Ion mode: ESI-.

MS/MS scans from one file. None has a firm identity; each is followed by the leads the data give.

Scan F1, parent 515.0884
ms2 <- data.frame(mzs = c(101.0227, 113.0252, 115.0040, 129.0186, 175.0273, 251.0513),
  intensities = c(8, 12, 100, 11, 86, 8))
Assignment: By mass alone: 115.0040 C4H3O4-, 113.0252 C5H5O3-.

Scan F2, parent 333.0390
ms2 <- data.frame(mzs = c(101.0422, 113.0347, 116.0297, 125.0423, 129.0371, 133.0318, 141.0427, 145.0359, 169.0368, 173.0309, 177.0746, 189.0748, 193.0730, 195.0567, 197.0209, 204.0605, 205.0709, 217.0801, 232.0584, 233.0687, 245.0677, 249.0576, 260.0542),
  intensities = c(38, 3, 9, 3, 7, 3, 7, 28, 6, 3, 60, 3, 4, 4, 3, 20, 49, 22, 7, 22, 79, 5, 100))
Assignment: Formula candidates: C11H13N2O8S- 0.15.

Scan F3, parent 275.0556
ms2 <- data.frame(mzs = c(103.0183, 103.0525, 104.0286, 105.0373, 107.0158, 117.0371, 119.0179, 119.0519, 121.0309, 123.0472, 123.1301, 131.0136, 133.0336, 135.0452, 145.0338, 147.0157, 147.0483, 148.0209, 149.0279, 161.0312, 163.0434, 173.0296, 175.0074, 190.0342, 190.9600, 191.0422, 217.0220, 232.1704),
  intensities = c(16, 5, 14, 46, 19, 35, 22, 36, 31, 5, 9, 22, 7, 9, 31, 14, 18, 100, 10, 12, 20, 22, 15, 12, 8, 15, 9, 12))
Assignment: Likely formula C14H12O6 ([M-H]-, ion C14H11O6-). Much of the strong signal is not assigned to this ion.

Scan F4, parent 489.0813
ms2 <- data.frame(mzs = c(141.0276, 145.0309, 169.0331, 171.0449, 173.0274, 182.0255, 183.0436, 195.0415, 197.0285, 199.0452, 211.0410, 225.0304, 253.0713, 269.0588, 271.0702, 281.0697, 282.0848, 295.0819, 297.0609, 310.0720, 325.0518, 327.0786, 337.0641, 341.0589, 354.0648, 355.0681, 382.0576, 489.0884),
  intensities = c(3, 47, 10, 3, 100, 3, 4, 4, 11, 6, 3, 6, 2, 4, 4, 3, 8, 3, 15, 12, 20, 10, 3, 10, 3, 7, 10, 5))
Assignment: Formula candidates: C13H23N4O12P2- 0.16.

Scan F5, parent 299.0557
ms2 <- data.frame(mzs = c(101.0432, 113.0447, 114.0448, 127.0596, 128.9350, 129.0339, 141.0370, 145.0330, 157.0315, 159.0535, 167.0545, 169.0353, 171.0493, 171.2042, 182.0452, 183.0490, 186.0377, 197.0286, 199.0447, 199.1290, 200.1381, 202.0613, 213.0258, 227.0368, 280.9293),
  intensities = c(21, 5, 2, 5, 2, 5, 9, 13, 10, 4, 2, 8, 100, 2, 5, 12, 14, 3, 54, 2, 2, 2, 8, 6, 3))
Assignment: Likely formula C16H12O6 ([M-H]-, ion C16H11O6-). Much of the strong signal is not assigned to this ion.

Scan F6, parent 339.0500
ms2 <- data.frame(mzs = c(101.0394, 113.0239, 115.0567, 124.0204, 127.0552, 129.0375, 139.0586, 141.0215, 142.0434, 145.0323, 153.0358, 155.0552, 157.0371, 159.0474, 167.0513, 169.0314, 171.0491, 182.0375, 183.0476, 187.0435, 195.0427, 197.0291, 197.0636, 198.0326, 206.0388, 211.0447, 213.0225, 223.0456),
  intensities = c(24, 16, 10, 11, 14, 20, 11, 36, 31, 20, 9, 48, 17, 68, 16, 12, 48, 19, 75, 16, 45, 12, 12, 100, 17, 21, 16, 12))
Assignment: By mass alone: 127.0552 C10H7-, 113.0239 C5H5O3-, 101.0394 C8H5-.

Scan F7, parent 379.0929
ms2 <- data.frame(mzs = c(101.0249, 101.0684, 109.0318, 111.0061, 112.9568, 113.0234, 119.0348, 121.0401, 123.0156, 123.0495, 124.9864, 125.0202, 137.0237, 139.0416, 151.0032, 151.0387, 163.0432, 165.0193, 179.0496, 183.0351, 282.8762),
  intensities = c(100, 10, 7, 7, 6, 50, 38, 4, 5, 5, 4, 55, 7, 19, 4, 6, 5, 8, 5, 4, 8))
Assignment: By mass alone: 101.0249 C4H5O3-. Formula candidates: C12H19N4O8S- 0.16.

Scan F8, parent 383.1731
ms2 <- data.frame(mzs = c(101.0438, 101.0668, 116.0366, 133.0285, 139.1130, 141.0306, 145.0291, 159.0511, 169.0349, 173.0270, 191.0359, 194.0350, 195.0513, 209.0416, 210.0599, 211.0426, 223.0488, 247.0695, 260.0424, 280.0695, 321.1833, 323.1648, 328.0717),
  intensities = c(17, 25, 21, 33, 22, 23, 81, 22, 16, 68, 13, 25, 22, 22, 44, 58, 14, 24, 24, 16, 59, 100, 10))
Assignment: By mass alone: 141.0306 C5H5N2O3-, 139.1130 C9H15O-.

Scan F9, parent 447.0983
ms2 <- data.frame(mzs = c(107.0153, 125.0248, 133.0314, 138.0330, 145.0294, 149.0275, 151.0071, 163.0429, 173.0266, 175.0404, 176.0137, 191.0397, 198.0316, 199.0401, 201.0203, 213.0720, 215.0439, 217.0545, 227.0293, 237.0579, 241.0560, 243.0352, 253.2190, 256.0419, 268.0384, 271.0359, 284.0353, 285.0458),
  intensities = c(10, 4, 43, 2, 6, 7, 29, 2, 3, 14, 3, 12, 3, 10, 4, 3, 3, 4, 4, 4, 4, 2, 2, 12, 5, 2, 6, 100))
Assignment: Losses from the precursor: C6H10O5 to 285.0458. Formula candidates: C19H19N4O7S- 0.40.

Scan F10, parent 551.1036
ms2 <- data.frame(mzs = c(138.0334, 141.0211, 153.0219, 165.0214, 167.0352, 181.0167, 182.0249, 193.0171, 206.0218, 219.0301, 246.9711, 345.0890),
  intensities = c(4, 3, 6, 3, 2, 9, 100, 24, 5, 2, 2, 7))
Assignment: Formula candidates: C16H29N2O15P2- 0.36.

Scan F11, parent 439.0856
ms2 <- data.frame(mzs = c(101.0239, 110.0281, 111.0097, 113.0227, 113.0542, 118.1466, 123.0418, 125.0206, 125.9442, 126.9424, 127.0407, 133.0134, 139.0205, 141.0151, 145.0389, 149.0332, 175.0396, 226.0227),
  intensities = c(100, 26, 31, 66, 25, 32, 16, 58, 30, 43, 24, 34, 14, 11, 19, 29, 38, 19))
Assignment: By mass alone: 127.0407 C6H7O3-, 101.0239 C4H5O3-.

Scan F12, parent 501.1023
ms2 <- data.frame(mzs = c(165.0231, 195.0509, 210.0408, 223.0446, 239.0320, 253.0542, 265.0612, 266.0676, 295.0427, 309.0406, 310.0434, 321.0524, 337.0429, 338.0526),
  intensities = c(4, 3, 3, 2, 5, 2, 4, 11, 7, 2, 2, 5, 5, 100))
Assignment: Formula candidates: C18H22N4O11P- 0.26.

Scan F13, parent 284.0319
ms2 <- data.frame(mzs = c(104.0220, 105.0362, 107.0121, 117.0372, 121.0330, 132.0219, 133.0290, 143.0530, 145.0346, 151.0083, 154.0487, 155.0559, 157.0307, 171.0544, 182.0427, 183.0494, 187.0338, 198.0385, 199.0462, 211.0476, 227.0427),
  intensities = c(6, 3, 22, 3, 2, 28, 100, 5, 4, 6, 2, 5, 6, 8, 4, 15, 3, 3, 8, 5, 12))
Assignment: Formula candidates: C10H10ClF3NO3- 0.16.

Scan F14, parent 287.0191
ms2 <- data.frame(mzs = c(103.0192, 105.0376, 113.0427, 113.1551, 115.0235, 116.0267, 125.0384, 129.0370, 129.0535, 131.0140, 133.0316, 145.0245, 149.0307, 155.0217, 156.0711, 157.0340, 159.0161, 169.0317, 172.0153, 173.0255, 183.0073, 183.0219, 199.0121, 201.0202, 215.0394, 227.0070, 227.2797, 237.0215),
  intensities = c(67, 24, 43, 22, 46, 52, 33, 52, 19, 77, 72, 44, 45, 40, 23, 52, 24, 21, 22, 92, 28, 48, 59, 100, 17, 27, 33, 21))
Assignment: Best ion formula, uncertain: C14H7O7-. Much of the strong signal is not assigned to this ion.

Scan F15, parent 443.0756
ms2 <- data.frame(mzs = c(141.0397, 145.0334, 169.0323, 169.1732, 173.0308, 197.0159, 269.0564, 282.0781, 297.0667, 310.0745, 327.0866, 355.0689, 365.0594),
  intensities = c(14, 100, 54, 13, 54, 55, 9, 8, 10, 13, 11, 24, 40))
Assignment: Formula candidates: C17H19N2O10S- 0.16.

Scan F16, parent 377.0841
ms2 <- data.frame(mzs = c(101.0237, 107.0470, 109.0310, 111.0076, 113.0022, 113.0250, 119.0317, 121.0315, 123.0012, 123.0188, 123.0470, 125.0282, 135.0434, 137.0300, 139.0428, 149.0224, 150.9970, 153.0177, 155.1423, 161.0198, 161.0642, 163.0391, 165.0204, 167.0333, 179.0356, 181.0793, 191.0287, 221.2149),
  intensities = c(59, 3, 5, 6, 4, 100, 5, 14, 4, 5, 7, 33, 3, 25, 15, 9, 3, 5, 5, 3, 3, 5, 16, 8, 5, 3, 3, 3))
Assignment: By mass alone: 113.0250 C5H5O3-, 101.0237 C4H5O3-.

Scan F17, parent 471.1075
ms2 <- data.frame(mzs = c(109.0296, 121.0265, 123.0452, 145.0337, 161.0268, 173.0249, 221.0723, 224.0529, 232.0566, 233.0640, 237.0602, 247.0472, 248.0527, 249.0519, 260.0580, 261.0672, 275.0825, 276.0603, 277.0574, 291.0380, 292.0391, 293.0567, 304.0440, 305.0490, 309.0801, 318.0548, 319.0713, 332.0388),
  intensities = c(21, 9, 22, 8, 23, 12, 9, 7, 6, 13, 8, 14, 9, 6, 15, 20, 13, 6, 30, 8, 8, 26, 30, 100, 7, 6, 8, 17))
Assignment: By mass alone: 123.0452 C7H7O2-, 109.0296 C6H5O2-.

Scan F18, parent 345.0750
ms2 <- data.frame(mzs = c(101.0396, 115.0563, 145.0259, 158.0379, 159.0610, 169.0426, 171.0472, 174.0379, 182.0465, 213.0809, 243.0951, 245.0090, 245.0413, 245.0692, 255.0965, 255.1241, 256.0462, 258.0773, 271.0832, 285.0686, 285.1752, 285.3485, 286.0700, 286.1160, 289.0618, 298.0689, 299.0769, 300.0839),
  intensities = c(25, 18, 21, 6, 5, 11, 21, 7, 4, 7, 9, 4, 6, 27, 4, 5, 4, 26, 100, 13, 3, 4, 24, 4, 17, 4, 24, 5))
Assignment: Losses from the precursor: C6H8O6 to 169.0426. By mass alone: 101.0396 C8H5-.

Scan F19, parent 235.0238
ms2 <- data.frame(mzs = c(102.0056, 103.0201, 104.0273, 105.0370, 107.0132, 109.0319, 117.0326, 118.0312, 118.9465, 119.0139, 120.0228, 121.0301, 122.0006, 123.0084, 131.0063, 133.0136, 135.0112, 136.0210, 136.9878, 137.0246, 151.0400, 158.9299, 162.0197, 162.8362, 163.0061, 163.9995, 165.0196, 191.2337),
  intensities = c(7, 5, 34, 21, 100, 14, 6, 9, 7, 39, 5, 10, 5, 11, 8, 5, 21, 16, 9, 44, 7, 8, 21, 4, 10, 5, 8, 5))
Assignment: Formula candidates: C11H7O6- 0.63. If right, neutral C11H8O6, [M-H]-. Under C11H7O6-: peaks explained: 165.0196 C8H5O4-, 151.0400 C8H7O3-, 137.0246 C7H5O3-, 121.0301 C7H5O2-.
